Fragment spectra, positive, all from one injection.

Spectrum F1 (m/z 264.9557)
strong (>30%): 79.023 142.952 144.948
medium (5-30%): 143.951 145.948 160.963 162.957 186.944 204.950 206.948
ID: Reads as inorganic or metal-containing ion. Confidence 0.80. RT 0.3 min.

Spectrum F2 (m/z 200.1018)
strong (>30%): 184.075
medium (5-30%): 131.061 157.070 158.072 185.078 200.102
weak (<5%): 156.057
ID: No confident formula. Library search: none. RT 2.1 min.

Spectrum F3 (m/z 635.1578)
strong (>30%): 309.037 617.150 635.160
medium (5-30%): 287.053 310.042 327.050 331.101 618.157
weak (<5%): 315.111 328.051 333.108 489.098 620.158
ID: C27H32NaO16+; most likely C27H32O16 as [M+Na]+. No structure assigned. Confidence 0.87. RT 2.5 min.
Peak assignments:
- 635.160: C27H32NaO16+ precursor
- 618.157: C27H31NaO15+•
- 617.150: C27H30NaO15+ loss of H2O
- 315.111: C14H19O8+

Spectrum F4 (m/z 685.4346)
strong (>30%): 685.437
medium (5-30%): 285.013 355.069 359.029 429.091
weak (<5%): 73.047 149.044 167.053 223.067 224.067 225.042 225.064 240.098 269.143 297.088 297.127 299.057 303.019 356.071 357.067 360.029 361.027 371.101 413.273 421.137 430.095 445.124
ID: Reads as siloxane background ion. Confidence 0.95. RT 6.8 min.

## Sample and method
MS platform: impact HD
Sample: run type: standard; material: mixture of 33 dietary reference standards
Title: Mixture of 33 substrates commonly found in diet - Stability test
